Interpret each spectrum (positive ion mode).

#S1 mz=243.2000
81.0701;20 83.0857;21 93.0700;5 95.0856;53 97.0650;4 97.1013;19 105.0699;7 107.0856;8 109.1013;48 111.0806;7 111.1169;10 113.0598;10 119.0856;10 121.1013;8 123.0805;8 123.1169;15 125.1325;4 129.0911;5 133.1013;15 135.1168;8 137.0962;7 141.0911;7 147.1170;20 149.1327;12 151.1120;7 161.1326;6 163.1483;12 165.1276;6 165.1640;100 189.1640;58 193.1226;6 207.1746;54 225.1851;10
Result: No formula scored well. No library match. Elutes at 497 s.

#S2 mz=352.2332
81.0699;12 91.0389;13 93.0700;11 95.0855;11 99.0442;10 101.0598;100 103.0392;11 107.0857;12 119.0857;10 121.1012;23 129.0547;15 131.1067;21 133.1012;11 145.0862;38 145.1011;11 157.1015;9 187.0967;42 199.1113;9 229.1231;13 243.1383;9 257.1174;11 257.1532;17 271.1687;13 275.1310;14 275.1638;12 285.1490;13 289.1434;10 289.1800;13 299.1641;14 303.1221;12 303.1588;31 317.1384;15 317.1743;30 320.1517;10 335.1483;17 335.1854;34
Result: C16H34NO7+; most likely C16H30O7 as [M+NH4]+. No structure assigned. Elutes at 498 s.
Peak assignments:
187.0967: C9H15O4+
157.1015: C12H13+
145.1011: C11H13+
145.0862: C7H13O3+
133.1012: C10H13+
131.1067: C7H15O2+
129.0547: C6H9O3+
121.1012: C9H13+
119.0857: C9H11+
107.0857: C8H11+
103.0392: C4H7O3+
101.0598: C5H9O2+
99.0442: C5H7O2+
95.0855: C7H11+
93.0700: C7H9+
91.0389: C3H7O3+
81.0699: C6H9+

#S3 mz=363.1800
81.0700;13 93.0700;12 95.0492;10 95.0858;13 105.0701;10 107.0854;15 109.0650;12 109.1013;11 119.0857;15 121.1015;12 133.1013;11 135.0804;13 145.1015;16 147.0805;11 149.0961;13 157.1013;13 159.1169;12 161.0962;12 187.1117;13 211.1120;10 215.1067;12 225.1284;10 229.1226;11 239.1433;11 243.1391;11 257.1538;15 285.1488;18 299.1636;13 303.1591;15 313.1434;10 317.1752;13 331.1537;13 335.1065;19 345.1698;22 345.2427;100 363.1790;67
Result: C20H27O6+; most likely C20H26O6 as [M+H]+. No structure assigned. Elutes at 499 s.
Peak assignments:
363.1790: precursor
345.1698: C20H25O5+ (loss of H2O)
331.1537: C19H23O5+ (loss of CH4O)
317.1752: C19H25O4+ (loss of CH2O2)
313.1434: C19H21O4+ (loss of CH6O2)
303.1591: C18H23O4+ (loss of C2H4O2)
299.1636: C19H23O3+ (loss of CH2O2 + H2O)
285.1488: C18H21O3+ (loss of C2H6O3)
257.1538: C17H21O2+
243.1391: C16H19O2+
239.1433: C17H19O+
229.1226: C15H17O2+
225.1284: C16H17O+
215.1067: C14H15O2+
211.1120: C15H15O+
187.1117: C13H15O+
161.0962: C11H13O+
159.1169: C12H15+
157.1013: C12H13+
149.0961: C10H13O+
147.0805: C10H11O+
145.1015: C11H13+
135.0804: C9H11O+
133.1013: C10H13+
121.1015: C9H13+
119.0857: C9H11+
109.1013: C8H13+
109.0650: C7H9O+
107.0854: C8H11+
105.0701: C8H9+
95.0858: C7H11+
95.0492: C6H7O+
93.0700: C7H9+
81.0700: C6H9+

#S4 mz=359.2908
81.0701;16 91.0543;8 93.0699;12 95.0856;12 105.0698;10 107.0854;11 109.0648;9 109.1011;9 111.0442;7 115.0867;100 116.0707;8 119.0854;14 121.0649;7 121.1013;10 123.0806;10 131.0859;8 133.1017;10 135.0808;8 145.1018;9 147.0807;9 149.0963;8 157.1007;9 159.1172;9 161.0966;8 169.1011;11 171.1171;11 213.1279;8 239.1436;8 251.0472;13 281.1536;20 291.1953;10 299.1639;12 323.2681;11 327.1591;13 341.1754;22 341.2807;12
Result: [M+H]+ of C19H38N2O4; probably 3-hydroxytetradecanoyl ornithine, CCCCCCCCCCCC(O)CC(=O)NC(CCCN)C(=O)O or a near isomer. Elutes at 503 s.
Peak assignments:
341.2807: C19H37N2O3+ (loss of H2O)
171.1171: C13H15+
169.1011: C13H13+
161.0966: C11H13O+
159.1172: C12H15+
157.1007: C12H13+
149.0963: C10H13O+
147.0807: C10H11O+
145.1018: C11H13+
135.0808: C9H11O+
133.1017: C10H13+
131.0859: C10H11+
123.0806: C8H11O+
121.1013: C9H13+
121.0649: C8H9O+
119.0854: C9H11+
116.0707: C5H10NO2+
115.0867: C5H11N2O+
111.0442: C6H7O2+
109.1011: C8H13+
109.0648: C7H9O+
107.0854: C8H11+
105.0698: C8H9+
95.0856: C7H11+
93.0699: C7H9+
91.0543: C7H7+
81.0701: C6H9+
Chance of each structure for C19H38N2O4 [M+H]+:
3-hydroxytetradecanoyl ornithine, CCCCCCCCCCCC(O)CC(=O)NC(CCCN)C(=O)O (0.27)
other (0.73)

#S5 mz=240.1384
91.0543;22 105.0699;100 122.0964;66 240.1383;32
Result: Likely 2-phenyl-N-(2-phenylethyl)acetamide, O=C(Cc1ccccc1)NCCc1ccccc1 (C16H17NO, [M+H]+). Elutes at 504 s.
Peak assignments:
240.1383: precursor
122.0964: C8H12N+ from *NCCc1ccccc1
105.0699: C8H9+ from *CCc1ccccc1
91.0543: C7H7+ benzyl/tropylium
Chance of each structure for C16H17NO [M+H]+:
2-phenyl-N-(2-phenylethyl)acetamide, O=C(Cc1ccccc1)NCCc1ccccc1 (0.72)
other (0.28)

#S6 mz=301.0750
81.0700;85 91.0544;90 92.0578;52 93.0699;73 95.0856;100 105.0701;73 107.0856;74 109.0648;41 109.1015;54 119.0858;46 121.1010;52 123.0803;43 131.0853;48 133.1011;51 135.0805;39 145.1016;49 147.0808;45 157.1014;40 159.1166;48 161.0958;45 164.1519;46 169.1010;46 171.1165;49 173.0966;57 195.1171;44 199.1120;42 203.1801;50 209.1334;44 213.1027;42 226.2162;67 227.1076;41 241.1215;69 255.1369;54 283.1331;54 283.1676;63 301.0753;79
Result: Ion formula probably C18H15NaOP+. This ion alone may not settle the call. Elutes at 504 s.

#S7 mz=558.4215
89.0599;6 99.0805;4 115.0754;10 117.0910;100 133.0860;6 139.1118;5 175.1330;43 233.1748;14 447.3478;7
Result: Tentatively PPG (9), CC(O)COC(C)COC(C)COC(C)COC(C)COC(C)COC(C)COC(C)COC(C)CO (C27H56O10, [M+NH4]+). Likely class: Organooxygen compounds. Elutes at 505 s.
Peak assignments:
233.1748: C12H25O4+
175.1330: C9H19O3+
139.1118: C9H15O+
133.0860: C6H13O3+
117.0910: C6H13O2+
115.0754: C6H11O2+
99.0805: C6H11O+
89.0599: C4H9O2+
Chance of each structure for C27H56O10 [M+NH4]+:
PPG (9), CC(O)COC(C)COC(C)COC(C)COC(C)COC(C)COC(C)COC(C)COC(C)CO (0.66)
other (0.34)

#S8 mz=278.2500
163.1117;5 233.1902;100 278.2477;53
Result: Ion formula probably C18H32NO+. Elutes at 505 s.
Peak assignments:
278.2477: precursor
233.1902: C16H25O+ (loss of C2H7N)
163.1117: C11H15O+

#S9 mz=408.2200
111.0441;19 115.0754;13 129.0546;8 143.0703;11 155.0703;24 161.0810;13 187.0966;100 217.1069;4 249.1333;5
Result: Fragments with one fitting formula: 161.0810 C7H13O4+, 155.0703 C8H11O3+, 143.0703 C7H11O3+, 129.0546 C6H9O3+, 115.0754 C6H11O2+, 111.0441 C6H7O2+. Candidate ion formulas, none certain: C22H34NO4S+ (score 0.44, explains 86%). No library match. Elutes at 508 s.

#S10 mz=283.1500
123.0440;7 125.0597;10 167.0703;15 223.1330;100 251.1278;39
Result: No formula scored well. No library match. Elutes at 515 s.

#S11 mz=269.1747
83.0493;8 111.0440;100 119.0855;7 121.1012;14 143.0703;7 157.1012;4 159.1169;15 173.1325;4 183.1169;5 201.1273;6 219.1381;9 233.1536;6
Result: C15H25O4+; most likely C15H24O4 as [M+H]+. No structure assigned. Elutes at 517 s.
Peak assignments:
233.1536: C15H21O2+ (loss of 2 H2O)
219.1381: C14H19O2+ (loss of CH6O2)
201.1273: C14H17O+ (loss of CH8O3)
183.1169: C14H15+ (loss of CH10O4)
173.1325: C13H17+ (loss of C2H8O4)
159.1169: C12H15+
157.1012: C12H13+
143.0703: C7H11O3+
121.1012: C9H13+
119.0855: C9H11+
111.0440: C6H7O2+
83.0493: C5H7O+

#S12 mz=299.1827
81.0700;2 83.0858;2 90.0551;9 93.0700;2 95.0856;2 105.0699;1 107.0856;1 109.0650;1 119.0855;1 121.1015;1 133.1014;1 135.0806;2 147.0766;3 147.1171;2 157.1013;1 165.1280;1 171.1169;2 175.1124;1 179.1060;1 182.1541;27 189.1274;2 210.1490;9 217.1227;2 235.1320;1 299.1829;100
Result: Composition C14H28NaO5+; not identified further. This ion alone may not settle the call. Elutes at 519 s.

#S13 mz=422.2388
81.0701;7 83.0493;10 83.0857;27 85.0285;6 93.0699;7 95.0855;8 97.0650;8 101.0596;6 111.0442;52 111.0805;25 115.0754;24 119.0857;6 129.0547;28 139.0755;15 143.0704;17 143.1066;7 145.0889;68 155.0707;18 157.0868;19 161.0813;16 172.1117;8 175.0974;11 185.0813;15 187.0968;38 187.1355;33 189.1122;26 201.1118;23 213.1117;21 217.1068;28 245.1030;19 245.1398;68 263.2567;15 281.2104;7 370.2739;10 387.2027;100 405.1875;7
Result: Ion formula probably C19H36NO9+. Elutes at 520 s.
Peak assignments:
387.2027: C19H31O8+ (loss of H2O + NH3)
281.2104: C17H29O3+
245.1030: C11H17O6+
217.1068: C10H17O5+
213.1117: C11H17O4+
201.1118: C10H17O4+
189.1122: C9H17O4+
187.1355: C13H17N+•
187.0968: C9H15O4+
185.0813: C9H13O4+
175.0974: C8H15O4+
172.1117: C12H14N+
161.0813: C7H13O4+
157.0868: C8H13O3+
155.0707: C8H11O3+
143.1066: C8H15O2+
143.0704: C7H11O3+
139.0755: C8H11O2+
129.0547: C6H9O3+
119.0857: C9H11+
115.0754: C6H11O2+
111.0805: C7H11O+
111.0442: C6H7O2+
101.0596: C5H9O2+
97.0650: C6H9O+
95.0855: C7H11+
93.0699: C7H9+
85.0285: C4H5O2+
83.0857: C6H11+
83.0493: C5H7O+
81.0701: C6H9+

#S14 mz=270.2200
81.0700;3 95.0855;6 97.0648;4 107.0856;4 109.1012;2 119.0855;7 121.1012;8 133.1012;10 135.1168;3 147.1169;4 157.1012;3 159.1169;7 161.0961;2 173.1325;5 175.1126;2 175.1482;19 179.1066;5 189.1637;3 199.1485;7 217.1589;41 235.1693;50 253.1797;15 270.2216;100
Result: Fragments with one fitting formula: 173.1325 C13H17+, 159.1169 C12H15+, 157.1012 C12H13+, 147.1169 C11H15+, 135.1168 C10H15+, 133.1012 C10H13+, 121.1012 C9H13+, 119.0855 C9H11+, 107.0856 C8H11+, 95.0855 C7H11+, 81.0700 C6H9+. No formula scored well. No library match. Elutes at 520 s.

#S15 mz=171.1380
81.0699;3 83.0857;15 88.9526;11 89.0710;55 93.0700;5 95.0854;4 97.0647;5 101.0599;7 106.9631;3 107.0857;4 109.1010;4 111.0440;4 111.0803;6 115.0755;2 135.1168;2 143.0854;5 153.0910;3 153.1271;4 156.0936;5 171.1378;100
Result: C10H19O2+; most likely C10H18O2 as [M+H]+. No structure assigned. Elutes at 525 s.

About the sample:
Source given for the study: environmental samples
MS platform: Q Exactive
Preparation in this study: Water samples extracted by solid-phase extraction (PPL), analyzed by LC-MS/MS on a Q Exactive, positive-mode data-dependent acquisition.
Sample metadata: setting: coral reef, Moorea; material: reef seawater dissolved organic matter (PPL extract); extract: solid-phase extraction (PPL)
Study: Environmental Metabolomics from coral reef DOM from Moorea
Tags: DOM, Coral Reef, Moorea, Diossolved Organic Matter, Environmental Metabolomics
